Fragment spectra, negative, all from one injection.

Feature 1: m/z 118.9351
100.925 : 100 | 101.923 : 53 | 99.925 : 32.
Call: Reads as inorganic or metal-containing ion. This scan alone may not settle the call. Confidence 0.78. The spectrum may be mixed. RT 5.5 min. CE 21.5.

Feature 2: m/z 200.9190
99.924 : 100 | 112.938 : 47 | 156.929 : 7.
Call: Reads as inorganic or metal-containing ion. Confidence 0.80. The spectrum may be mixed. RT 5.5 min. CE 21.5.

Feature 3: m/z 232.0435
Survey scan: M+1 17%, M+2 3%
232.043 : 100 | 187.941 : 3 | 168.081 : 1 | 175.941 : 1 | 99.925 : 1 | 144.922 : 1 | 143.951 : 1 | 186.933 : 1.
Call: Reads as inorganic or metal-containing ion. Confidence 0.80. RT 5.5 min. CE 21.5.

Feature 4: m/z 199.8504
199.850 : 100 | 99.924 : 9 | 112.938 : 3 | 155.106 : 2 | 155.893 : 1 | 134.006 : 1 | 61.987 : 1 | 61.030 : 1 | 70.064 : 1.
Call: Reads as inorganic or metal-containing ion. Confidence 0.80. RT 5.5 min. CE 21.5.

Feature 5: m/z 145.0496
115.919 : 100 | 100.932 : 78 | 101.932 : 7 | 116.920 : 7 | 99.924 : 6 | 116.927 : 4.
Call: Reads as inorganic or metal-containing ion. Confidence 0.80. The spectrum may be mixed. RT 5.5 min. CE 21.5.

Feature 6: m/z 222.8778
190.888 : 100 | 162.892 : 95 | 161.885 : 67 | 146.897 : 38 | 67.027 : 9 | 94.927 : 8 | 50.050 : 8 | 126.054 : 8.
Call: Reads as inorganic or metal-containing ion. Confidence 0.80. RT 5.5 min. CE 21.5.

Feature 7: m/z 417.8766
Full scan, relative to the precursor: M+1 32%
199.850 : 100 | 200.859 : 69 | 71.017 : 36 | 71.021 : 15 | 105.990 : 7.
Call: Reads as inorganic or metal-containing ion. Confidence 0.80. RT 5.5 min. CE 21.5.

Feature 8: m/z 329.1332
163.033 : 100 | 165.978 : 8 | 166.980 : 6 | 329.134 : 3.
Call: Likely formula C18H22N2O2S ([M-H]-, ion C18H21N2O2S-). RT 5.5 min. CE 21.5.

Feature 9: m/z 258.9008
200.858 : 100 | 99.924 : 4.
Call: Reads as inorganic or metal-containing ion. This scan alone may not settle the call. Confidence 0.78. RT 5.5 min. CE 21.5.

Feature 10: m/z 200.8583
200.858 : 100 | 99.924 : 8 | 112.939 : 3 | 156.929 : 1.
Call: Reads as inorganic or metal-containing ion. Confidence 0.80. RT 5.5 min. CE 21.5.

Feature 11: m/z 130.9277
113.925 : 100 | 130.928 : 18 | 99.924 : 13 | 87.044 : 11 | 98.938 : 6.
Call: Reads as inorganic or metal-containing ion. Confidence 0.80. RT 5.5 min. CE 21.5.

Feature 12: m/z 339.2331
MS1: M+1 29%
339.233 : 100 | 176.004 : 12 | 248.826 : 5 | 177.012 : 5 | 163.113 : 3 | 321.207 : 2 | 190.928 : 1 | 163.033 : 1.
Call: The ion is C23H31O2-. RT 5.5 min. CE 21.5.

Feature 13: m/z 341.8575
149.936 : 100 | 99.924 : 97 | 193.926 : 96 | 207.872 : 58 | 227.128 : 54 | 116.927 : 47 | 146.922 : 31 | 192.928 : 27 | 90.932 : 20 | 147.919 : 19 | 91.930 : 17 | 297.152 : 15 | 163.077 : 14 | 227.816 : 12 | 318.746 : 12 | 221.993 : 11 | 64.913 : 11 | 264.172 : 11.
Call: Reads as inorganic or metal-containing ion. Confidence 0.80. RT 5.5 min. CE 21.5.

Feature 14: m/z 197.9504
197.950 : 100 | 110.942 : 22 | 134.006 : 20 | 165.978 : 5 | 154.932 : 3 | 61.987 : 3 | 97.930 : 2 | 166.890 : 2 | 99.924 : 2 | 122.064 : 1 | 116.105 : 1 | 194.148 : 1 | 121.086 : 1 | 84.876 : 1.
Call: Reads as inorganic or metal-containing ion. Confidence 0.80. RT 5.5 min. CE 21.5.

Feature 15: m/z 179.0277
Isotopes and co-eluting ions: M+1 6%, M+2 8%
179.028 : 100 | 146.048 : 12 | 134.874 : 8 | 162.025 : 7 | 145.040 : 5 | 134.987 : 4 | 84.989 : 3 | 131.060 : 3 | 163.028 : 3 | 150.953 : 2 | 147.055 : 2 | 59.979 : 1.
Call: Mass differences fit H2S to 145.040. No formula scored well. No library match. RT 5.5 min. CE 21.5.

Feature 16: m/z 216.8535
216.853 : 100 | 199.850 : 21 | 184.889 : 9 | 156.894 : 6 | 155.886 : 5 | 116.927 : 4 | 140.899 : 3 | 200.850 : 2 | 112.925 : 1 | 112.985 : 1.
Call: Reads as inorganic or metal-containing ion. Confidence 0.80. RT 5.5 min. CE 21.5.

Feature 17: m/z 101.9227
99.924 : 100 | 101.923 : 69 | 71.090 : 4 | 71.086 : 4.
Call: Reads as inorganic or metal-containing ion. This scan alone may not settle the call. Confidence 0.78. The spectrum may be mixed. RT 5.5 min. CE 21.5.

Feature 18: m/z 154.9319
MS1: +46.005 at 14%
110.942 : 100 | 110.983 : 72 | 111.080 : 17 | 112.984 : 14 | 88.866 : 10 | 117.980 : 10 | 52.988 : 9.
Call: Reads as inorganic or metal-containing ion. Confidence 0.80. RT 5.5 min. CE 21.5.

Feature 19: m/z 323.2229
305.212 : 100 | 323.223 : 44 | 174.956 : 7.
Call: Likely formula C19H32O4 ([M-H]-, ion C19H31O4-). Confidence 0.89. RT 5.5 min. CE 21.5.
Annotated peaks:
305.212 = C19H29O3- loss of H2O
323.223 = precursor

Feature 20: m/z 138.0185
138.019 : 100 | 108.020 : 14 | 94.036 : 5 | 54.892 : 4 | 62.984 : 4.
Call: Reads as inorganic or metal-containing ion. This scan alone may not settle the call. Confidence 0.78. RT 5.5 min. CE 21.5.

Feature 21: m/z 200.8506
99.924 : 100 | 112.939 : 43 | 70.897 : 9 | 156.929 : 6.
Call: Reads as inorganic or metal-containing ion. This scan alone may not settle the call. Confidence 0.77. The spectrum may be mixed. RT 5.5 min. CE 21.5.

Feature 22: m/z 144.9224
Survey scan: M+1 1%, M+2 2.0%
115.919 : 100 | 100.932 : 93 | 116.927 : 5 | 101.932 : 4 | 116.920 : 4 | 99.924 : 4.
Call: Reads as inorganic or metal-containing ion. Confidence 0.80. RT 5.6 min. CE 21.5.

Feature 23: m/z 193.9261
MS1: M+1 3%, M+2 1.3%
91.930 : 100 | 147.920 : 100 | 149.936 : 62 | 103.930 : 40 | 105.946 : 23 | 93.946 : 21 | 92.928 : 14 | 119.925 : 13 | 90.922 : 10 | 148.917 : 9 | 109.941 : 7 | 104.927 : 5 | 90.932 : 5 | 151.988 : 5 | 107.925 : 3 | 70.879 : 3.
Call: Reads as inorganic or metal-containing ion. Confidence 0.80. RT 5.6 min. CE 21.5.

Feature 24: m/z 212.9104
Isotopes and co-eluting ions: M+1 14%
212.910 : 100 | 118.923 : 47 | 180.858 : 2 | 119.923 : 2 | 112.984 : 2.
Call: Reads as inorganic or metal-containing ion. Confidence 0.80. RT 5.6 min. CE 21.5.

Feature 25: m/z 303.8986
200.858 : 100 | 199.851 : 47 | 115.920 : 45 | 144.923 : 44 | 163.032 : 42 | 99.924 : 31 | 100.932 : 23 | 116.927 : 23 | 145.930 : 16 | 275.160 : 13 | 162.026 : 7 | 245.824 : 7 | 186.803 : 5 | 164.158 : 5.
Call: Reads as inorganic or metal-containing ion. Confidence 0.80. RT 5.6 min. CE 21.5.

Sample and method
Source: Solanum lycopersicum
Instrument: Thermo Q Exactive Plus Orbitrap
Run details: strain: Moneymaker; method: C30 reversed phase, negative mode; extract: isopropanol/chloroform/methanol lipid extraction; treatment: control (no waterlogging); material: roots; chromatography: Reversed phase; Thermo Accucore C30 (150 x 2.1mm,2.6um)
Dataset: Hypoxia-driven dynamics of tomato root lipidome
